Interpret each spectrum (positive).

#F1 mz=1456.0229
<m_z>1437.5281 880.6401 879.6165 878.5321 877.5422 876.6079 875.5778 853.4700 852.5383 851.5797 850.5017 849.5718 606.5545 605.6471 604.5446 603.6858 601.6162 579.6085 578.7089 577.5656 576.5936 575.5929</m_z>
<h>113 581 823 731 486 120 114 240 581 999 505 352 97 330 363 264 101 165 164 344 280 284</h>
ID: Ion formula probably C81H149O17P2+. Another ion of the same compound would help confirm this. Much of the strong signal is not assigned to this ion. RT 4016 s.

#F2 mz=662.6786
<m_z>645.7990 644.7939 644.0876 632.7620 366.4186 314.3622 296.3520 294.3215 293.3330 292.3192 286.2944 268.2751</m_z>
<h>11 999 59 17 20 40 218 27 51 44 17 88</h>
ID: The ion is C44H88NO2+. A better scan would help confirm this. Much of the strong signal is not assigned to this ion. RT 4018 s.

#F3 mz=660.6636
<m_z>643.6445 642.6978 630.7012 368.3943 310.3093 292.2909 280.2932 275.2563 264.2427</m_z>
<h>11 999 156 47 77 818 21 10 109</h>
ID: Ion formula probably C44H86NO2+. A better scan would help confirm this. Much of the strong signal is not assigned to this ion. RT 4019 s.

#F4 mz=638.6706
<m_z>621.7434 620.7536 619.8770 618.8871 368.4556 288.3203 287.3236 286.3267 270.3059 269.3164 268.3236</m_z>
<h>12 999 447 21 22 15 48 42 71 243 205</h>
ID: Ion formula probably C42H86NO2+. What was isolated is the M+2 isotope of that ion. RT 4021 s.

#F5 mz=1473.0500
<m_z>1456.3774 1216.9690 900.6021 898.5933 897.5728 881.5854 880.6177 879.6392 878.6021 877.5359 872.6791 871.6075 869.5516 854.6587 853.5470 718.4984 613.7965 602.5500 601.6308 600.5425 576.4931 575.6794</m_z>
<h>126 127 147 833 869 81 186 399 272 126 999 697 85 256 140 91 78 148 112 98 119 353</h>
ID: Ion formula probably C81H152NO17P2+. Much of the strong signal is not assigned to this ion. RT 4022 s.

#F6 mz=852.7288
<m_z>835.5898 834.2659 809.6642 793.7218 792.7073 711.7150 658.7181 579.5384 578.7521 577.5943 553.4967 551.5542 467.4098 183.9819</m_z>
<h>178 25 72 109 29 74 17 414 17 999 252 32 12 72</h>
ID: Ion formula probably C51H98NO8+. A better scan would help confirm this. RT 4023 s.

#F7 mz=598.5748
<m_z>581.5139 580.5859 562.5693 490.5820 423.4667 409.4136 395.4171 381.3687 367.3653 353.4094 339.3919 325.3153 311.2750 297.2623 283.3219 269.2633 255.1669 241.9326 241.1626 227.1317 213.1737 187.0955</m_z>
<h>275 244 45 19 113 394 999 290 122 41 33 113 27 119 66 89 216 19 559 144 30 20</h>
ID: Ion formula probably C37H76NO4+. Much of the strong signal is not assigned to this ion. RT 4030 s.

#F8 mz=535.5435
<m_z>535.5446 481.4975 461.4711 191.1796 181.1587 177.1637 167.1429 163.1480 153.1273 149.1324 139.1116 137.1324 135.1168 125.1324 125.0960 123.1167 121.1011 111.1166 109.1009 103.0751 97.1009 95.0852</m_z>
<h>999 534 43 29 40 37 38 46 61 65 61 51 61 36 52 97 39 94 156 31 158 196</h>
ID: Reads as inorganic or metal-containing ion. A better scan would help confirm this. RT 4044 s.

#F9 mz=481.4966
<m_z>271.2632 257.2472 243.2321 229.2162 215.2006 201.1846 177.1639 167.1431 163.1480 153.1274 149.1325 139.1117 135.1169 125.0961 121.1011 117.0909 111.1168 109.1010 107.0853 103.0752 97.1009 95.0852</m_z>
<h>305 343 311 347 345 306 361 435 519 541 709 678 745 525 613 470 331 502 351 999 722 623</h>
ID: Ion formula probably C32H65O2+. Class: Fatty Acyls. RT 4044 s.

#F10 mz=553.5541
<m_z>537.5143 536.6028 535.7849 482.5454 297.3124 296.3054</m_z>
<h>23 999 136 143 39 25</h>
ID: Reads as inorganic or metal-containing ion. RT 4046 s.

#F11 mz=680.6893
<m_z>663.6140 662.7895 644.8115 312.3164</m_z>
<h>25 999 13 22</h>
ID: Reads as inorganic or metal-containing ion. RT 4048 s.

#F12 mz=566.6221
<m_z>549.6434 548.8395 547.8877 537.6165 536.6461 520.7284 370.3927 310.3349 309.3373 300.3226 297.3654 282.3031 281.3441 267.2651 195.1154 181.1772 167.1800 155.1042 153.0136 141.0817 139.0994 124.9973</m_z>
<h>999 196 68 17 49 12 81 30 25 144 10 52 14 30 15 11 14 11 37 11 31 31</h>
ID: Ion formula probably C38H80NO+. A better scan would help confirm this. Much of the strong signal is not assigned to this ion. RT 4055 s.

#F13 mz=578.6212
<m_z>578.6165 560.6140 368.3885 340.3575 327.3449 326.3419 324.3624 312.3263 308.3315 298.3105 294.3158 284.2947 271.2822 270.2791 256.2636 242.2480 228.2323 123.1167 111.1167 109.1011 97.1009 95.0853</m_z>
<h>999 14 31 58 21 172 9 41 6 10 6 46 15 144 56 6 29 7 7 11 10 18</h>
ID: Fragments with one fitting formula: 109.1011 C8H13+, 97.1009 C7H13+, 95.0853 C7H11+. Ranked ion formulas (unconfirmed): C39H80NO+ 0.77. The first would be C39H79NO as [M+H]+. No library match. RT 4058 s.

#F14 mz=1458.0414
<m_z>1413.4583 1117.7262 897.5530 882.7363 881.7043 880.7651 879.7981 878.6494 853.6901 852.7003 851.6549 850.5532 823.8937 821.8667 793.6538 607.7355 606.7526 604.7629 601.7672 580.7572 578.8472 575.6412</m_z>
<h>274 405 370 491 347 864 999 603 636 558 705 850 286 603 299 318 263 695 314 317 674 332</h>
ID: Ion formula probably C81H151O17P2+. Another ion of the same compound would help confirm this. Much of the strong signal is not assigned to this ion. RT 4060 s.

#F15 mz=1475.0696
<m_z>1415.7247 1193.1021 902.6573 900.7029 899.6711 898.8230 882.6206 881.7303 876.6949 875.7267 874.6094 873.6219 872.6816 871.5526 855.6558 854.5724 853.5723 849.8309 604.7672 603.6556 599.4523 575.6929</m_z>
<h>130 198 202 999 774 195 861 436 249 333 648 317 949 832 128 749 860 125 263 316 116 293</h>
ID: Ion formula probably C81H154NO17P2+. A better scan would help confirm this. Much of the strong signal is not assigned to this ion. RT 4064 s.

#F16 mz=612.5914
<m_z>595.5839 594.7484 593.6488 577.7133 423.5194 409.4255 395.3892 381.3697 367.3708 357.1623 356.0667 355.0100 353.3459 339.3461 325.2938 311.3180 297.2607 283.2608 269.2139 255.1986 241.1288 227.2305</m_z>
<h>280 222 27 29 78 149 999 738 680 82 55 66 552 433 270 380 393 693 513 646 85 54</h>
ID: The ion is C38H78NO4+. RT 4065 s.

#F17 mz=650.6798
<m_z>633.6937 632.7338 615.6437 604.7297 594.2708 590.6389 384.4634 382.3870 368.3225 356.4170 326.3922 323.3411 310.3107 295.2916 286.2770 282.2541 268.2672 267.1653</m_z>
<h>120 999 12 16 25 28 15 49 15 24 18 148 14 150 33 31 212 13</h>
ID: The ion is C43H88NO2+. A better scan would help confirm this. Much of the strong signal is not assigned to this ion. RT 4068 s.

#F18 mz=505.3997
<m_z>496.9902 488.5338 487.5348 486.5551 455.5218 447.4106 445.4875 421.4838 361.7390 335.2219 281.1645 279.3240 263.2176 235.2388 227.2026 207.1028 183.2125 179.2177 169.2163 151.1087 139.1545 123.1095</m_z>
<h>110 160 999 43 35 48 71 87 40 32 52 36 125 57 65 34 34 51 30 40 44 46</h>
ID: Ion formula probably C30H53N2O4+. A better scan would help confirm this. Much of the strong signal is not assigned to this ion. RT 4069 s.

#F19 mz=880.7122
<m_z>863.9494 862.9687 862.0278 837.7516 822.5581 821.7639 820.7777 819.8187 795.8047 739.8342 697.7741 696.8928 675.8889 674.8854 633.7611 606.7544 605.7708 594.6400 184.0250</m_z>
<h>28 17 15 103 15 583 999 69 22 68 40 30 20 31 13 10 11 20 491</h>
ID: Ion formula probably C50H100NNaO7P+. Another ion of the same compound would help confirm this. Much of the strong signal is not assigned to this ion. RT 4074 s.

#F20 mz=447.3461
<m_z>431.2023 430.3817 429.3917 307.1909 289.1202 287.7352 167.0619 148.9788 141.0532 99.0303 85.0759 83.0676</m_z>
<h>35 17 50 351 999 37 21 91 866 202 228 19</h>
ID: Ion formula probably C28H47O4+. A better scan would help confirm this. Much of the strong signal is not assigned to this ion. RT 4077 s.

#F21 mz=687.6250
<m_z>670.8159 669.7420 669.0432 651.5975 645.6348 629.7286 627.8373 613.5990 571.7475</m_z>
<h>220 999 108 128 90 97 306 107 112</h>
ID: Reads as inorganic or metal-containing ion. RT 4088 s.

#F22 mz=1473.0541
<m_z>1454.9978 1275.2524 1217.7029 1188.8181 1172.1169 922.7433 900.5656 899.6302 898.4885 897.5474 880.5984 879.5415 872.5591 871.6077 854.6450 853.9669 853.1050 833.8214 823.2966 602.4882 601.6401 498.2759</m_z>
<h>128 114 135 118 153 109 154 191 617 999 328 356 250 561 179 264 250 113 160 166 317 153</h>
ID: Ion formula probably C81H152NO17P2+. A better scan would help confirm this. Much of the strong signal is not assigned to this ion. RT 4090 s.

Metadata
Species: Homo sapiens
Acquired on: LTQ Orbitrap Velos
Study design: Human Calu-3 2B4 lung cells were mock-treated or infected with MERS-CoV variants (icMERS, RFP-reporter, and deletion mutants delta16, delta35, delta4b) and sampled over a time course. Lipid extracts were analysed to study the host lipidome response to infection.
Material: Calu-3 2B4 cells
Method: lipidomics, positive mode
Treatment: MERS-CoV delta16 mutant infection
Time: 18 hours
Title: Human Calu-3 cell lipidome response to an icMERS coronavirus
